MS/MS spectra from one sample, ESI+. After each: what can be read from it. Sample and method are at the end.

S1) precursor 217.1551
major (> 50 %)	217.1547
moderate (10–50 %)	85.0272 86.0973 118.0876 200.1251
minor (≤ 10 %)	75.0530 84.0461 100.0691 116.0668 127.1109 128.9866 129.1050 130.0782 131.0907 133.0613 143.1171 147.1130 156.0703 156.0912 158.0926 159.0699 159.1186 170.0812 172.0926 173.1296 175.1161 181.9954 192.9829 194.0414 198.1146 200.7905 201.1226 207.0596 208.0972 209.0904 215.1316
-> Ion formula probably C10H21N2O3+. A better scan would help confirm this. Retention 55 s.

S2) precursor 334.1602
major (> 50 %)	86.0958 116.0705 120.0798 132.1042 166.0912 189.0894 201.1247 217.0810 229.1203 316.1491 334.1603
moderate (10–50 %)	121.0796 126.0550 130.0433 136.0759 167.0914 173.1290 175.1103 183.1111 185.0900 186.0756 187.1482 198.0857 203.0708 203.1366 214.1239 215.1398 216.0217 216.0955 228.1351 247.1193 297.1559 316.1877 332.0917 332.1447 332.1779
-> Ion formula probably C13H24N3O7+. A better scan would help confirm this. (p = 0.74). Retention 56 s.
Candidates for C13H23N3O7 [M+H]+, with the chance of each: Val-Glu-Ser, CC(C)C(N)C(=O)NC(CCC(=O)O)C(=O)NC(CO)C(=O)O: 0.09 | Ser-Glu-Val, CC(C)C(NC(=O)C(CCC(=O)O)NC(=O)C(N)CO)C(=O)O: 0.06 | something else: 0.85
Fragment ions: m/z 86.0958 C5H12N+ | m/z 116.0705 C5H10NO2+ | m/z 120.0798 C8H10N+ | m/z 126.0550 C6H8NO2+ | m/z 136.0759 C8H10NO+ | m/z 167.0914 C6H15O5+ | m/z 173.1290 C8H17N2O2+ | m/z 183.1111 C9H15N2O2+ | m/z 185.0900 C8H13N2O3+ | m/z 186.0756 C8H12NO4+ | m/z 198.0857 C8H12N3O3+ | m/z 201.1247 C9H17N2O3+ | m/z 203.0708 C12H11O3+ | m/z 215.1398 C10H19N2O3+ | m/z 216.0955 C8H14N3O4+ | m/z 217.0810 C8H13N2O5+ | m/z 228.1351 C10H18N3O3+ | m/z 229.1203 C10H17N2O4+ | m/z 247.1193 C11H19O6+ | m/z 316.1491 C13H22N3O6+ | m/z 334.1603 precursor

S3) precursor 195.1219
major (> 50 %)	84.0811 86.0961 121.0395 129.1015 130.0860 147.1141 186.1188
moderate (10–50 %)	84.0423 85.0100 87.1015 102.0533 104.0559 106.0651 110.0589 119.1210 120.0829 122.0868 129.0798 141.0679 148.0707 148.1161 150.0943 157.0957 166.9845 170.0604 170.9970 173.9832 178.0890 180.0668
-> Low-mass fragments fit 86.0961 C5H12N+, 84.0811 C5H10N+. Commonly read as 86.0961 (leucine or isoleucine immonium), 84.0811 (lysine or pipecolate immonium), though other structures fit. Formula: undetermined. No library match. Retention 57 s.

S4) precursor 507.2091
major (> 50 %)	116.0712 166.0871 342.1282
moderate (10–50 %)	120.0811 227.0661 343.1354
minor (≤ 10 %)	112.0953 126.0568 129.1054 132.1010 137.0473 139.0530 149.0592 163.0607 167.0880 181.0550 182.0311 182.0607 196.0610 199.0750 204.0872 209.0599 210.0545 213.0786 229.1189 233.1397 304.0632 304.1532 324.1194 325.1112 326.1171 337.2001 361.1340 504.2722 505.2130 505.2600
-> Likely formula C23H30N4O9 ([M+H]+, ion C23H31N4O9+). (p = 0.78). Retention 57 s.
Fragment ions: m/z 116.0712 C5H10NO2+ | m/z 120.0811 C8H10N+ | m/z 132.1010 C6H14NO2+ | m/z 139.0530 C11H7+ | m/z 149.0592 C9H9O2+ | m/z 166.0871 C9H12NO2+ | m/z 182.0311 C4H8NO7+ | m/z 182.0607 C12H8NO+ | m/z 196.0610 C9H10NO4+ | m/z 199.0750 C13H11O2+ | m/z 204.0872 C8H14NO5+ | m/z 209.0599 C14H9O2+ | m/z 210.0545 C13H8NO2+ | m/z 227.0661 C9H11N2O5+ | m/z 229.1189 C10H17N2O4+ | m/z 342.1282 C14H20N3O7+ | m/z 343.1354 C16H23O8+ | m/z 361.1340 C13H21N4O8+

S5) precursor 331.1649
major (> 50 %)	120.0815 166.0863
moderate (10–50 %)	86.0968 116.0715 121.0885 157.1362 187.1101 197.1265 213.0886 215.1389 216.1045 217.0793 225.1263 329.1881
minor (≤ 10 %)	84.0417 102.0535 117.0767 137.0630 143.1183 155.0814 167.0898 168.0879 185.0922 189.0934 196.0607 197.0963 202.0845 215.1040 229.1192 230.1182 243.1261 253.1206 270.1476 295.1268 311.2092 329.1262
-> Ion formula probably C18H23N2O4+. (p = 0.61). Retention 57 s.
Fragment ions: m/z 86.0968 C5H12N+ | m/z 102.0535 C4H8NO2+ | m/z 116.0715 C5H10NO2+ | m/z 120.0815 C8H10N+ | m/z 143.1183 C7H15N2O+ | m/z 155.0814 C7H11N2O2+ | m/z 166.0863 C9H12NO2+ | m/z 185.0922 C8H13N2O3+ | m/z 187.1101 C13H15O+ | m/z 196.0607 C9H10NO4+ | m/z 197.0963 C14H13O+ | m/z 197.1265 C10H17N2O2+ | m/z 202.0845 C12H12NO2+ | m/z 215.1040 C9H15N2O4+ | m/z 215.1389 C10H19N2O3+ | m/z 225.1263 C16H17O+ | m/z 229.1192 C10H17N2O4+ | m/z 230.1182 C14H16NO2+ | m/z 270.1476 C17H20NO2+

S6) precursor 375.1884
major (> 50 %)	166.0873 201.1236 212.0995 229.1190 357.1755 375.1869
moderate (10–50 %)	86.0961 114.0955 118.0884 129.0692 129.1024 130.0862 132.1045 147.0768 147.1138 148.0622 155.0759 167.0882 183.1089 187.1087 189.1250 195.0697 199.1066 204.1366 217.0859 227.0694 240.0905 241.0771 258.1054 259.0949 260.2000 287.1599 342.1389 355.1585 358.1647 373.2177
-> Ion formula probably C15H27N4O7+. A better scan would help confirm this. (p = 0.66). Retention 58 s.
Fragment ions: m/z 86.0961 C5H12N+ | m/z 129.0692 C10H9+ | m/z 129.1024 C6H13N2O+ | m/z 130.0862 C6H12NO2+ | m/z 147.0768 C5H11N2O3+ | m/z 147.1138 C6H15N2O2+ | m/z 166.0873 C9H12NO2+ | m/z 183.1089 C4H15N4O4+ | m/z 187.1087 C8H15N2O3+ | m/z 189.1250 C8H17N2O3+ | m/z 199.1066 C9H15N2O3+ | m/z 201.1236 C9H17N2O3+ | m/z 217.0859 C13H13O3+ | m/z 229.1190 C10H17N2O4+ | m/z 241.0771 C5H13N4O7+ | m/z 258.1054 C10H16N3O5+ | m/z 287.1599 C13H23N2O5+ | m/z 357.1755 C15H25N4O6+ | m/z 375.1869 precursor

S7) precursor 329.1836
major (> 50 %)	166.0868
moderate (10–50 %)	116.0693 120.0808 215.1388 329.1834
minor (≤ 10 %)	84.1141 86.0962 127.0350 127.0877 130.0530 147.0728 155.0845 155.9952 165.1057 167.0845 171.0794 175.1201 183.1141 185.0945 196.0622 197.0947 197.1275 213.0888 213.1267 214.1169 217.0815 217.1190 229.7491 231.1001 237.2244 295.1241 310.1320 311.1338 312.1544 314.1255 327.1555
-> Ion formula probably C14H25N4O5+. The call may need more than this one scan. (p = 0.66). Retention 61 s.
Candidates for C14H24N4O5 [M+H]+, with the chance of each: Asn-Val-Pro, CC(C)C(NC(=O)C(N)CC(N)=O)C(=O)N1CCCC1C(=O)O: 0.29 | something else: 0.71
Fragment ions: m/z 86.0962 C5H12N+ | m/z 120.0808 C8H10N+ | m/z 166.0868 C9H12NO2+ | m/z 171.0794 C12H11O+ | m/z 183.1141 C9H15N2O2+ | m/z 196.0622 C9H10NO4+ | m/z 214.1169 C9H16N3O3+ | m/z 215.1388 C10H19N2O3+ | m/z 217.0815 C8H13N2O5+ | m/z 312.1544 C14H22N3O5+ | m/z 329.1834 precursor

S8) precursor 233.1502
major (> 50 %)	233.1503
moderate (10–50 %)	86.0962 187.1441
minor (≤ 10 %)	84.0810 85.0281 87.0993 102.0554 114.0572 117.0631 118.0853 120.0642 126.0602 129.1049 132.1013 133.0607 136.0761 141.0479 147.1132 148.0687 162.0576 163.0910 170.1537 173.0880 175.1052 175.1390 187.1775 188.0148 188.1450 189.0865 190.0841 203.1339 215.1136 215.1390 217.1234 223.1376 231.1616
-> Likely formula C10H20N2O4 ([M+H]+, ion C10H21N2O4+). Class: Carboxylic acids and derivatives. (p = 0.84). Retention 63 s.
Fragment ions: m/z 84.0810 C5H10N+ | m/z 85.0281 C4H5O2+ | m/z 86.0962 C5H12N+ | m/z 102.0554 C4H8NO2+ | m/z 118.0853 C5H12NO2+ | m/z 120.0642 C4H10NO3+ | m/z 132.1013 C6H14NO2+ | m/z 133.0607 C4H9N2O3+ | m/z 136.0761 C8H10NO+ | m/z 147.1132 C6H15N2O2+ | m/z 187.1441 C9H19N2O2+ | m/z 189.0865 C7H13N2O4+ | m/z 215.1390 C10H19N2O3+ | m/z 233.1503 precursor

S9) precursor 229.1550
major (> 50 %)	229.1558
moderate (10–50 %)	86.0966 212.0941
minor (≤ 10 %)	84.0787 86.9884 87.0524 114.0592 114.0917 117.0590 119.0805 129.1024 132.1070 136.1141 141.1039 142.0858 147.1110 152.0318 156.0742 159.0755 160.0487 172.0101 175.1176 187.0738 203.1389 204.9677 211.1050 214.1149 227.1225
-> Ion formula probably C11H21N2O3+. A better scan would help confirm this. Retention 63 s.

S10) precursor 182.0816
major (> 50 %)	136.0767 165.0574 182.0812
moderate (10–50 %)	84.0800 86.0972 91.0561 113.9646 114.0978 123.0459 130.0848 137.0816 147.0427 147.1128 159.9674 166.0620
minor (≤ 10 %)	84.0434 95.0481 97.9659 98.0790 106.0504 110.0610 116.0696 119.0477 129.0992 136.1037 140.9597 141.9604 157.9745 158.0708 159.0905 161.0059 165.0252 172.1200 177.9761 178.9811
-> Precursor loses CH2O2 to 136.0767. Low-mass fragments fit 116.0696 C5H10NO2+, 84.0800 C5H10N+. Formula: undetermined. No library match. Retention 63 s.

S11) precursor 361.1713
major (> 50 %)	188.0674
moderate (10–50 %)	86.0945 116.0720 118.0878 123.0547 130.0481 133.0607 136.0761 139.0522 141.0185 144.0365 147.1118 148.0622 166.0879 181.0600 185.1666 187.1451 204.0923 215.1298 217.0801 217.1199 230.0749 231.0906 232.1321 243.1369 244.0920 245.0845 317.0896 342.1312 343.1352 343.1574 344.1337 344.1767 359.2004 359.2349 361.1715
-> Low-mass fragments fit 118.0878 C5H12NO2+, 116.0720 C5H10NO2+. Formula: undetermined. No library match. Retention 64 s.

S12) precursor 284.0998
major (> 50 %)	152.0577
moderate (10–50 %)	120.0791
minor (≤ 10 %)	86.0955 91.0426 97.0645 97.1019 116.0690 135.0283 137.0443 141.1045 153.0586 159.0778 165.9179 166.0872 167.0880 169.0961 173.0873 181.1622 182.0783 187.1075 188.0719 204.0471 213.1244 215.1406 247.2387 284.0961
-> Likely formula C10H13N5O5 ([M+H]+, ion C10H14N5O5+). (p = 0.83). Retention 65 s.
Fragment ions: m/z 120.0791 C8H10N+ | m/z 169.0961 C8H13N2O2+ | m/z 284.0961 precursor

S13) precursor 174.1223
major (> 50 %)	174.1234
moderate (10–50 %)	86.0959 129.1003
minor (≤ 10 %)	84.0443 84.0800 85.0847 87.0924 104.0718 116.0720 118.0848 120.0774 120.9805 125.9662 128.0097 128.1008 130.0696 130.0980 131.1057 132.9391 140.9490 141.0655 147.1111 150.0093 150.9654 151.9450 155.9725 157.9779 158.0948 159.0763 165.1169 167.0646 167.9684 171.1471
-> Precursor loses HCN to 147.1111, CH3NO to 129.1003. Low-mass fragments fit 147.1111 C6H15N2O2+, 118.0848 C5H12NO2+, 86.0959 C5H12N+, 84.0800 C5H10N+. Commonly read as 86.0959 (leucine or isoleucine immonium), 84.0800 (lysine or pipecolate immonium), though other structures fit. Formula: undetermined. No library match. Retention 65 s.

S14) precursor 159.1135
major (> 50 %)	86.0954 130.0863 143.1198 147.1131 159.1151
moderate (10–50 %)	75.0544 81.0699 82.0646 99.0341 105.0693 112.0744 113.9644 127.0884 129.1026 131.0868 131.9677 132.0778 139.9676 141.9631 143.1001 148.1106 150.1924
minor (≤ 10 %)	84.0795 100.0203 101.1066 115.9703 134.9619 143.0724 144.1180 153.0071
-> Precursor loses CH2O to 129.1026, CH4O to 127.0884. Low-mass fragments fit 101.1066 C5H13N2+, 86.0954 C5H12N+, 84.0795 C5H10N+, 75.0544 C2H7N2O+. Commonly read as 86.0954 (leucine or isoleucine immonium), though other structures fit. Formula: undetermined. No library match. Retention 66 s.

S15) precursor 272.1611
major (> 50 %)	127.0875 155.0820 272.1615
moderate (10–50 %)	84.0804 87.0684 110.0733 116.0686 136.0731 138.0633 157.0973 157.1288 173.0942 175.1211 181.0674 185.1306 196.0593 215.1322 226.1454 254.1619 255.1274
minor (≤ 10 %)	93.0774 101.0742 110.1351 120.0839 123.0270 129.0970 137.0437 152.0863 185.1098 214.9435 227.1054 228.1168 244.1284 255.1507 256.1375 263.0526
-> Likely formula C12H21N3O4 ([M+H]+, ion C12H22N3O4+). A better scan would help confirm this. (p = 0.74). Retention 71 s.
Fragment ions: m/z 84.0804 C5H10N+ | m/z 127.0875 C6H11N2O+ | m/z 155.0820 C7H11N2O2+ | m/z 157.0973 C7H13N2O2+ | m/z 175.1211 C11H15N2+ | m/z 244.1284 C10H18N3O4+ | m/z 272.1615 precursor

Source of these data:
Sample origin: Mus musculus
Mass spectrometer: maXis
This injection: extract: ethanol-water (9:1); material: feces; treatment: high-fat diet; health: NASH, obesity, HCC,CD8KO, ABX; method: reverse phase C18, ESI positive, maXis Impact HD; antibiotics: ampicillin, vancomycin, neomycin, metronidazole; time: 11 months; strain: C57Bl/6; genotype: Cd8a knockout
Data set: Steatohepatitis progresses to cancer via immunosuppression of HCC directed CD8+ T cells
MassIVE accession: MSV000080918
